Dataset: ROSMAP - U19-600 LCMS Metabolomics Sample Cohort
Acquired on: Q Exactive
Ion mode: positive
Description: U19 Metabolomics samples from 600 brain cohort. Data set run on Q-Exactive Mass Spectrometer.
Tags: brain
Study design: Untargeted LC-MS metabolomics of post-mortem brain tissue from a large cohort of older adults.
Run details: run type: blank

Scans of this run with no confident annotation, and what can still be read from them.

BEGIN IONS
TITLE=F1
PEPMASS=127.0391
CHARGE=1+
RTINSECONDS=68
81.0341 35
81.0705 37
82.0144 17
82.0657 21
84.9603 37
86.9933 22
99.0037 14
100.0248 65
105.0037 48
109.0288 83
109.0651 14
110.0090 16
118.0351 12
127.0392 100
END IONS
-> Ion formula probably C6H7O3+. Some main peaks are unassigned, so the spectrum may be mixed.

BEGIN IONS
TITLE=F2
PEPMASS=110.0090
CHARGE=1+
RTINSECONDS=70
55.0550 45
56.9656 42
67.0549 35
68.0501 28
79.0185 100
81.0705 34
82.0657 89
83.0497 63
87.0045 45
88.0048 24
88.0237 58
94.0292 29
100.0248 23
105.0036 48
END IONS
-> Reads as magnesium adduct ion (MgC3H4NO2+). A better scan would help confirm this.

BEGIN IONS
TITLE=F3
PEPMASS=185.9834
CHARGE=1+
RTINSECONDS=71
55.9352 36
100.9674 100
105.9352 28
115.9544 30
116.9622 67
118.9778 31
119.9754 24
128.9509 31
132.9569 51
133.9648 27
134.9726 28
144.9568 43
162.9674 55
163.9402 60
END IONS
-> Reads as inorganic or metal-containing ion.

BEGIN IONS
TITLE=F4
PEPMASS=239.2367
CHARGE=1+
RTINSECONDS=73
57.0707 62 C4H9+
59.0499 43 C3H7O+
67.0551 20 C5H7+
69.0707 19 C5H9+
71.0862 48 C5H11+
81.0705 31 C6H9+
83.0861 27 C6H11+
85.1019 21 C6H13+
95.0860 50 C7H11+
105.0339 100
109.1017 18 C8H13+
121.1017 15
123.1173 18 C9H15+
163.0753 88
END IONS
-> Composition C16H31O+; not identified further. Class: Fatty Acyls.

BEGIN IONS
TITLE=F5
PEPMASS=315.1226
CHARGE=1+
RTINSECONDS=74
105.0339 16 C7H5O+ benzoyl
149.0598 100 C9H9O2+ (piece *CCOC(=O)c1ccccc1)
150.0631 10
END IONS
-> Likely Diethylene glycol dibenzoate, O=C(OCCOCCOC(=O)c1ccccc1)c1ccccc1 (C18H18O5, [M+H]+).
Structure candidates for C18H18O5 [M+H]+, most likely first: Diethylene glycol dibenzoate, O=C(OCCOCCOC(=O)c1ccccc1)c1ccccc1 0.84; none of these 0.16

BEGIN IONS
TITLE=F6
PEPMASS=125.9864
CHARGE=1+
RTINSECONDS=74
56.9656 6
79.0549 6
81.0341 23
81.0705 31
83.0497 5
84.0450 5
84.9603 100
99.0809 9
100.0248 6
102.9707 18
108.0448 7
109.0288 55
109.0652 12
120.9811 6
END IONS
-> Reads as inorganic or metal-containing ion. A better scan would help confirm this.

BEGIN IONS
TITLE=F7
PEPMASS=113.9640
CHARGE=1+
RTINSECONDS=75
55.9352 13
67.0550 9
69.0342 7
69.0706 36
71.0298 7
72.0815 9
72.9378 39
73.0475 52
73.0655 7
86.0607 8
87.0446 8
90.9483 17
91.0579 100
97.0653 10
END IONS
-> Unknown.

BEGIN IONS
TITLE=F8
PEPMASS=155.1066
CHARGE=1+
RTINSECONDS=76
67.0550 62 C5H7+ (loss of C4H8O2)
71.0498 26 C4H7O+ (loss of C5H8O)
72.9378 43
81.0705 26 C6H9+ (loss of C3H6O2)
93.0704 24 C7H9+ (loss of C2H6O2)
95.0860 62 C7H11+ (loss of C2H4O2)
97.0653 37 C6H9O+ (loss of C3H6O)
109.0650 24 C7H9O+ (loss of C2H6O)
109.1016 81 C8H13+ (loss of CH2O2)
111.0807 27 C7H11O+ (loss of C2H4O)
113.9640 100
126.9557 37
131.9744 22
155.1065 23 C9H15O2+ precursor
END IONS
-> C9H15O2+; most likely C9H14O2 as [M+H]+. No structure assigned.

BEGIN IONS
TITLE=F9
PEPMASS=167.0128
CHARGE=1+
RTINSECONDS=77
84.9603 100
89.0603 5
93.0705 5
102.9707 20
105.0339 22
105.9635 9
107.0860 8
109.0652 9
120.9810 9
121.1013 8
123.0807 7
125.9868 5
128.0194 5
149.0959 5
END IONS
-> Reads as calcium adduct ion (CaC5H7N2O2+). A better scan would help confirm this.

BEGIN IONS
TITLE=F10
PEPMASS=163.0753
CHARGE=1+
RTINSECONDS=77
75.9361 5
80.9457 6
84.9603 6
100.9675 16
105.0339 100 C7H5O+ (loss of C3H6O)
106.0373 9
115.9544 5
116.9622 12
116.9665 9
118.9779 5
132.9571 8
139.9823 35
145.0647 4 C10H9O+ (loss of H2O)
163.0755 33 C10H11O2+ precursor
END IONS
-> C10H11O2+; most likely C10H10O2 as [M+H]+. No structure assigned. A better scan would help confirm this.
Structure candidates for C10H10O2 [M+H]+, most likely first: Allyl benzoate, C=CCOC(=O)c1ccccc1 0.20; Benzoylacetone, CC(=O)CC(=O)c1ccccc1 0.16; 1-ethyl-3-phenyl-2,4-dioxabicyclo[1.1.0]butane, CCC12OC1(c1ccccc1)O2 0.11; none of these 0.53

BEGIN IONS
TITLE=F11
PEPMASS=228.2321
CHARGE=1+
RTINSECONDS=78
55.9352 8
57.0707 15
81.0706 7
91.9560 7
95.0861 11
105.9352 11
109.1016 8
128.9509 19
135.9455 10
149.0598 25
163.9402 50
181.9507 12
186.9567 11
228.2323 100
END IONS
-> Ion formula probably C14H30NO+. Some main peaks are unassigned, so the spectrum may be mixed.

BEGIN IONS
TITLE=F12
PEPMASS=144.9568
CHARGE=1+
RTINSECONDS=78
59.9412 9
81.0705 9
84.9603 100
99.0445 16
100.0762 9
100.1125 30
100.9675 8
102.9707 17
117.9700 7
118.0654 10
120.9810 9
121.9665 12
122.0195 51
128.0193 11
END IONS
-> Reads as inorganic or metal-containing ion. A better scan would help confirm this.

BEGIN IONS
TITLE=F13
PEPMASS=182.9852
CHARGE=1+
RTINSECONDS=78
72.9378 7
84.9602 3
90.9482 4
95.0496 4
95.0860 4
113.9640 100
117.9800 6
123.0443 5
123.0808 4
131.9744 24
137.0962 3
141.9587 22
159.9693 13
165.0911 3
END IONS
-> Reads as inorganic or metal-containing ion.

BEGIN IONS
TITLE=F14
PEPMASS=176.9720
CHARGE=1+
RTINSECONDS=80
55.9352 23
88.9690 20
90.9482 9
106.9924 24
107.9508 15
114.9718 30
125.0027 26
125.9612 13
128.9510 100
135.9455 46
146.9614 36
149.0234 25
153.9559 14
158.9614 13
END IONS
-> Reads as inorganic or metal-containing ion.

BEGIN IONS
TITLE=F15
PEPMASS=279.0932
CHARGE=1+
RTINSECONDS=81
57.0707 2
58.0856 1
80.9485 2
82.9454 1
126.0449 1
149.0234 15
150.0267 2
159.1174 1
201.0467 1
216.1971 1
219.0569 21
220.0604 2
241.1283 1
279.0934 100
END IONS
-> Ion formula probably C18H16OP+.
